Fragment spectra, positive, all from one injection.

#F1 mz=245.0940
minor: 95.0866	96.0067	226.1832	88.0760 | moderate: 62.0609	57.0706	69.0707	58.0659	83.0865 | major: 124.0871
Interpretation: Small ions: 83.0865 C6H11+, 69.0707 C5H9+, 62.0609 C2H8NO+, 58.0659 C3H8N+, 57.0706 C4H9+. No confident formula. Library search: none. RT = 297 s

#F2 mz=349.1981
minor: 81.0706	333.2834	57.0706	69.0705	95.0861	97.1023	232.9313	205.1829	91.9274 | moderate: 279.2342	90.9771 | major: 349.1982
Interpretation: The ion is C18H30NaO5+. This ion alone may not settle the call. RT = 274 s

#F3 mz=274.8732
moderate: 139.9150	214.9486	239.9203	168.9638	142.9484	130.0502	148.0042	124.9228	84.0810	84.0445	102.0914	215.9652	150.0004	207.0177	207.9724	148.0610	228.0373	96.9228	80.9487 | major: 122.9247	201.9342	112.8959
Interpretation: No confident formula. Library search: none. RT = 20 s

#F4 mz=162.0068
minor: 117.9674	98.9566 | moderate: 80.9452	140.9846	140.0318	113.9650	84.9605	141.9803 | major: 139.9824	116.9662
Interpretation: Reads as inorganic or metal-containing ion. RT = 162 s

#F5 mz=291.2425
minor: 249.2083 | moderate: 137.1076 [C8H13N2+]	250.2359	193.1729 | major: 249.2323 [C16H29N2+ (C2H2O lost)]
Interpretation: Ion formula probably C18H31N2O+. RT = 285 s

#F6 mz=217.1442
moderate: 190.9655	95.0862 [C7H11+]	107.0865 [C8H11+]	194.9455	81.0704 [C6H9+]	203.1457	83.0862 [C6H11+]	154.9442	93.0705 [C7H9+]	57.0708 [C4H9+]	121.1017 [C9H13+ (C2H8O4 lost)]	163.1135	154.1321	173.0843	69.0675	76.0298 | major: 135.1170 [C10H15+ (CH6O4 lost)]	172.9529	153.1272 [C10H17O+ (CH2O2 + H2O lost)]	69.0708 [C5H9+]	217.1470	97.0658 [C6H9O+]
Interpretation: [M+H]+ of C11H20O4, probably Undecanedioic acid, O=C(O)CCCCCCCCCC(=O)O. Likely class: Fatty Acyls. RT = 220 s.
Ranked candidates for C11H20O4 [M+H]+: Undecanedioic acid, O=C(O)CCCCCCCCCC(=O)O 84%; none of these 16%

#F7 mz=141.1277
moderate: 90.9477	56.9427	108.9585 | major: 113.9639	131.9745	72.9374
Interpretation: Ion formula probably C9H17O+. Much of the strong signal is not assigned to this ion. RT = 4 s

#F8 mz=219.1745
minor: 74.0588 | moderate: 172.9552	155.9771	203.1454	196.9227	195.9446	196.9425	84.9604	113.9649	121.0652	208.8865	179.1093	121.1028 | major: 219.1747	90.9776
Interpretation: Ion formula probably C15H23O+. This spectrum alone may not be enough to confirm it. Much of the strong signal is not assigned to this ion. RT = 4 s

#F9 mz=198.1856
moderate: 83.0857 [C6H11+]	158.9614	158.0032	69.0702 [C5H9+]	135.9460	181.1615	163.1484 [C12H19+ (H2O + NH3 lost)]	198.1857 [C12H24NO+ (precursor)]	97.1022 [C7H13+]	106.9931	95.0864 [C7H11+]	153.9581	107.0867	88.9696	55.9353	55.0551 [C4H7+]	57.0706 [C4H9+] | major: 74.0967 [C4H12N+]	128.9510	146.9617	125.0028	100.0759 [C5H10NO+ (C7H14 lost)]
Interpretation: Ion C12H24NO+, likely [M+H]+ of C12H23NO; structure open. RT = 229 s

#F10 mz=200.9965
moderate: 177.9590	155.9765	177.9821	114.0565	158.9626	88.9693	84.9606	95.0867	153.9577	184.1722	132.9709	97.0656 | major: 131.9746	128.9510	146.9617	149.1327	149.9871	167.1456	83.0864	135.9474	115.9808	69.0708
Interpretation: No confident formula. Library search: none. RT = 187 s

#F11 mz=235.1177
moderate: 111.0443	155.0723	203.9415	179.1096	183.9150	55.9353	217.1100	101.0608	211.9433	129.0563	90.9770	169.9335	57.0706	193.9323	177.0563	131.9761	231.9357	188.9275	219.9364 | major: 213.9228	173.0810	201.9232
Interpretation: Ion C10H19O6+, likely [M+H]+ of C10H18O6; structure open. Much of the strong signal is not assigned to this ion. RT = 116 s

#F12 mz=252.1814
moderate: 102.0642	59.0499 [C3H7O+] | major: 101.0598 [C5H9O2+]
Interpretation: Ion formula probably C11H26NO5+. RT = 164 s

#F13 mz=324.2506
minor: 95.0863 [C7H11+]	93.0704 [C7H9+]	109.1021 [C8H13+]	123.1185	69.0705 [C5H9+]	121.1025	62.0608 [C2H8NO+]	212.7822	55.0550 [C4H7+]	59.0499 [C3H7O+]	83.0866 [C6H11+]	91.0555	57.0706 [C4H9+]	187.1123	252.9514	97.1025	67.0548 [C5H7+]	71.0864 [C5H11+]	116.1182	51.9055 | moderate: 87.0441 [C4H7O2+] | major: 324.2506 [C17H35NNaO3+ (precursor)]
Interpretation: Ion C17H35NNaO3+, likely [M+Na]+ of C17H35NO3; structure open. This ion alone may not settle the call. RT = 303 s

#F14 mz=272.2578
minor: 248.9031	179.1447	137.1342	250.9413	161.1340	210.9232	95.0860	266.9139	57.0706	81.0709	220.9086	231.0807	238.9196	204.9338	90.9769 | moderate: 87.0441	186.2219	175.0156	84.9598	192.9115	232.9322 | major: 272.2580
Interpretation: The ion is C16H34NO2+. RT = 238 s

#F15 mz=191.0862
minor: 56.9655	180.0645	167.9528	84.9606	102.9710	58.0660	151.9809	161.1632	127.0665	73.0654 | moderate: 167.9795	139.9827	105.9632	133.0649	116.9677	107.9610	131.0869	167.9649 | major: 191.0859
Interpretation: Ion formula probably C15H11+. Possibly formed in the source. Much of the strong signal is not assigned to this ion. RT = 227 s

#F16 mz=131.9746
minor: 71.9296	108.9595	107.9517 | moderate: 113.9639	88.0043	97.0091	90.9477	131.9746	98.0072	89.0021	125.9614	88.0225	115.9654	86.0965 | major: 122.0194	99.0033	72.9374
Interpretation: Reads as inorganic or metal-containing ion. RT = 97 s

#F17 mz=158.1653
moderate: 113.9638	125.0028	98.0965 [C6H12N+ (C2H8N2 lost)]	128.9510	131.9745	115.1231 [C6H15N2+ (C2H5N lost)]	146.9614	55.9349	58.0656 [C3H8N+]	158.1653 [C8H20N3+ (precursor)]	113.0711	135.9457	86.0967 [C5H12N+ (C3H8N2 lost)]	153.9562	90.9478	97.0077	73.0844 | major: 72.0811 [C4H10N+ (C4H10N2 lost)]	89.1074 [C4H13N2+ (C4H7N lost)]	84.0809 [C5H10N+ (C3H10N2 lost)]	70.0655 [C4H8N+ (C4H12N2 lost)]	90.9767
Interpretation: Ion C8H20N3+, likely [M+H]+ of C8H19N3; structure open. Likely class: Organonitrogen compounds. RT = 18 s.
Ranked candidates for C8H19N3 [M+H]+: NCC=CCNCCCCN (in silico) 12%; N'-[3-(aziridin-1-yl)propyl]propane-1,3-diamine, NCCCNCCCN1CC1 7%; none of these 81%

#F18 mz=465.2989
minor: 81.0707 [C6H9+]	156.1400	135.1178 [C10H15+] | moderate: 98.9853 [H4O4P+]	127.0170	340.2997	95.0864 [C7H11+]	184.0468	97.1020 [C7H13+]	83.0863 [C6H11+]	69.0707 [C5H9+] | major: 183.0419 [C5H12O5P+]	339.2890 [C21H39O3+]	155.0104 [C3H8O5P+]
Interpretation: [M+H]+ of C23H45O7P; a weak lead is CCCCCCCCC=CCCCCCCCC(=O)OCC(O)COP(=O)(O)OCC or something close to it. Likely class: Glycerophospholipids. RT = 264 s.
Ranked candidates for C23H45O7P [M+H]+: CCCCCCCCC=CCCCCCCCC(=O)OCC(O)COP(=O)(O)OCC 32%; CCCCCCCCC=CCCCCCCCC(=O)OCC(O)COP(=O)(OC)OC 10%; none of these 58%

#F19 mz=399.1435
minor: 142.0284	137.0672	145.0340 | moderate: 148.0042	298.0964 [C11H16N5O3S+]	251.0963	169.9862	184.0736	137.0464 [C5H5N4O+]	90.0551 [C3H8NO2+]	104.1072 [C5H14NO+]	56.0500 [C3H6N+]	150.0018 [C7H4NOS+]	148.0607 [C5H10NO4+]	250.0692	258.1137	74.0610 [C3H8NO+] | major: 250.0934 [C10H12N5O3+]	132.0771 [C4H10N3O2+]	136.0622 [C5H6N5+]	97.0285 [C5H5O2+]	102.0551 [C4H8NO2+]
Interpretation: Ion C15H23N6O5S+, likely [M]+ of C15H23N6O5S; structure open. RT = 23 s.
Ranked candidates for C15H23N6O5S [M]+: S-adenosyl-L-methionine, C[S+](CCC(N)C(=O)O)CC1OC(n2cnc3c(N)ncnc32)C(O)C1O 30%; C[S+](CCC(N)C(=O)O)C(O)C1OC(n2cnc3c(N)ncnc32)CC1O 4%; none of these 66%

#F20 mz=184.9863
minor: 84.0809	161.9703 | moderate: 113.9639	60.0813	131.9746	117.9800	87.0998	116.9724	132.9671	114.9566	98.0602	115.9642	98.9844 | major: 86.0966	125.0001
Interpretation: Reads as inorganic or metal-containing ion. RT = 26 s

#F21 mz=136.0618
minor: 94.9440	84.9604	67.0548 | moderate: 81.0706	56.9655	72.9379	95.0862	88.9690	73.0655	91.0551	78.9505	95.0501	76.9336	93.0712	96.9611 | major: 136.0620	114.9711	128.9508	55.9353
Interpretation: Ion formula probably C5H6N5+. Much of the strong signal is not assigned to this ion. RT = 78 s

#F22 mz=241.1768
minor: 131.9756	184.1358	67.0548 [C5H7+]	135.1182 | moderate: 95.0865 [C7H11+]	69.0707 [C5H9+]	83.0863 [C6H11+]	81.0707 [C6H9+]	55.0551 [C4H7+]	159.9714	97.1020 [C7H13+]	121.1020 [C9H13+]	177.9813	97.0655 [C6H9O+]	149.1337	109.1026	107.0861 [C8H11+]	111.1174 [C8H15+] | major: 57.0704 [C4H9+]	241.1771 [C12H26NaO3+ (precursor)]	71.0858 [C5H11+]	85.1013 [C6H13+]
Interpretation: Ion C12H26NaO3+, likely [M+Na]+ of C12H26O3; structure open. This ion alone may not settle the call. RT = 303 s

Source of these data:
Source: Mus musculus
Instrument: Q-Exactive
Study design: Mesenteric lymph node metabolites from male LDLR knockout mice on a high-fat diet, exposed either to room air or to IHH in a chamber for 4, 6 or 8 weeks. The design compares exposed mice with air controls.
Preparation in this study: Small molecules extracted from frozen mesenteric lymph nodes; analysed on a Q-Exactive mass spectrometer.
Medium: high-fat diet
Genotype: LDLR knockout
Material: mesenteric lymph node
Project: Mouse Mesenteric Lymph Node Metabolites
